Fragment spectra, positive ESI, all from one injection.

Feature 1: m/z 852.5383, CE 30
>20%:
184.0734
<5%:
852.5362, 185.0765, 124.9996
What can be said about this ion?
Tentative composition C46H79NO11P+. Likely class: Glycerophospholipids. tR 3.9 min.
Peak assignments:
- 184.0734 C5H15NO4P+
- 852.5362 C46H79NO11P+ precursor

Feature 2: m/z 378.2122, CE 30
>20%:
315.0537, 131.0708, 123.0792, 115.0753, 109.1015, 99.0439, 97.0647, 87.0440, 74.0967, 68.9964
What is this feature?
The ion is C17H32NO8+. A better scan would help confirm this. tR 3.9 min.
Peak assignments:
- 68.9964 C3HO2+
- 87.0440 C4H7O2+
- 97.0647 C6H9O+
- 99.0439 C5H7O2+
- 109.1015 C8H13+
- 115.0753 C6H11O2+
- 123.0792 C8H11O+
- 131.0708 C6H11O3+

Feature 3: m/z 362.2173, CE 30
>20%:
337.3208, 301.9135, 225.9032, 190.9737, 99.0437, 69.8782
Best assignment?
The ion is C17H32NO7+. A better scan would help confirm this. Much of the strong signal is not assigned to this ion. tR 3.9 min.

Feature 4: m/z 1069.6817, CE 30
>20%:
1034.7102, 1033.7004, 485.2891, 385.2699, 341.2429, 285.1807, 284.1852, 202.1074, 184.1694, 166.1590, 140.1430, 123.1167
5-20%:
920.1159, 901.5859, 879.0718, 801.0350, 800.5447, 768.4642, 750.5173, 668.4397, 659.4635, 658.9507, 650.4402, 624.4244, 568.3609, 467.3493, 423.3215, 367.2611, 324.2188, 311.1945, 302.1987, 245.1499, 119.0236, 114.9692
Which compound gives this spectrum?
Fragments with one fitting formula: 166.1590 C11H20N+, 140.1430 C9H18N+, 123.1167 C9H15+. tR 4.0 min.

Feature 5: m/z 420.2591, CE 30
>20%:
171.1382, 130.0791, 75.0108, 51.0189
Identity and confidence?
Tentative composition C20H38NO8+. A better scan would help confirm this. tR 4.0 min.
Peak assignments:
- 171.1382 C10H19O2+

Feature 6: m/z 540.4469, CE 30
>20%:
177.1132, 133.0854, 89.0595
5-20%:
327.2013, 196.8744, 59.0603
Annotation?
[M+NH4]+ of C28H58O8; a weak lead is CCCCCCCCCCCCCCOCCOCCOCCOCCOCCOCCOCCO or something close to it. Likely class: Organooxygen compounds. tR 4.0 min.
Peak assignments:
- 327.2013 C14H31O8+
Chance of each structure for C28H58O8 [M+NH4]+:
- CCCCCCCCCCCCCCOCCOCCOCCOCCOCCOCCOCCO, p=0.59
- something else, p=0.41

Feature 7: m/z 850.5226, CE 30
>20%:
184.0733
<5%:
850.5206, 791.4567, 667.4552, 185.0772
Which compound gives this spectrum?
Tentative composition C46H77NO11P+. tR 4.0 min.
Peak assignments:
- 184.0733 C5H15NO4P+
- 850.5206 C46H77NO11P+ precursor

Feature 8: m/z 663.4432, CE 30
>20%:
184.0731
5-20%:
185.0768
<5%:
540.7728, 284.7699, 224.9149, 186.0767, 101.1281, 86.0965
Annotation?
A weak lead: PS O-28:2, C34H64NO9P, [M+H]+. What was isolated is the M+1 isotope of that ion. tR 4.0 min.

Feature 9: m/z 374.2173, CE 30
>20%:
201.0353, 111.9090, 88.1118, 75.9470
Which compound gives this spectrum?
Tentative composition C18H32NO7+. This ion alone may not settle the call. The spectrum may be mixed. tR 4.0 min.

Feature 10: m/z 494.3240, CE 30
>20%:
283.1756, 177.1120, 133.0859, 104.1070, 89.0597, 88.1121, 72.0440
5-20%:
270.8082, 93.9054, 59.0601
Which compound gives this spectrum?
Probably LPE 19:1, C24H48NO7P, as [M+H]+. A better scan would help confirm this. tR 4.0 min.
Peak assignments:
- 72.0440 C3H6NO+
- 88.1121 C5H14N+
- 104.1070 C5H14NO+

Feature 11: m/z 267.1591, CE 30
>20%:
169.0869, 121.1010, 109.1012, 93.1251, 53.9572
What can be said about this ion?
The ion is C15H23O4+. A better scan would help confirm this. tR 4.0 min.

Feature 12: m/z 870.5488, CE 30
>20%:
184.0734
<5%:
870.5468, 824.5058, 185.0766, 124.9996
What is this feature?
Tentative composition C46H81NO12P+. tR 4.0 min.
Peak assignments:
- 184.0734 C5H15NO4P+
- 870.5468 C46H81NO12P+ precursor
Chance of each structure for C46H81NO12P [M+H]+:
- CCCCCC(O)C=CC1C(=O)CC(O)C1CCCCCCC(=O)OCC(COP(=O)(O)OCC[N+](C)(C)C)OC(=O)CCCCCCCCc1oc(CCC)c(C)c1C, p=0.06
- CCCCCC(O)C=CC1C(=O)CC(O)C1CCCCCCC(=O)OC(COC(=O)CCCCCCCCc1oc(CCC)c(C)c1C)COP(=O)(O)OCC[N+](C)(C)C, p=0.06
- something else, p=0.88

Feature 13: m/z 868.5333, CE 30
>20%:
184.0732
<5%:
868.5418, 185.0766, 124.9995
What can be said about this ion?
Tentative composition C46H79NO12P+. tR 4.0 min.
Peak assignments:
- 184.0732 C5H15NO4P+
- 868.5418 C46H79NO12P+ precursor

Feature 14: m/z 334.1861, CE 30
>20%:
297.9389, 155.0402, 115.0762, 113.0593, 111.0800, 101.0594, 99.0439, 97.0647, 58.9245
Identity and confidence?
C15H28NO7+; most likely C15H24O7 as [M+NH4]+. No structure assigned. tR 4.0 min.
Peak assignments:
- 97.0647 C6H9O+
- 99.0439 C5H7O2+
- 101.0594 C5H9O2+
- 111.0800 C7H11O+
- 113.0593 C6H9O2+

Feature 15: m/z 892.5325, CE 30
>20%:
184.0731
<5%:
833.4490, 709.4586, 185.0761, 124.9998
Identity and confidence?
Tentative composition C46H80NNaO12P+. This ion alone may not settle the call. tR 4.0 min.

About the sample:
Mass spectrometer: Thermo Orbitrap ID-X Tribrid
Sample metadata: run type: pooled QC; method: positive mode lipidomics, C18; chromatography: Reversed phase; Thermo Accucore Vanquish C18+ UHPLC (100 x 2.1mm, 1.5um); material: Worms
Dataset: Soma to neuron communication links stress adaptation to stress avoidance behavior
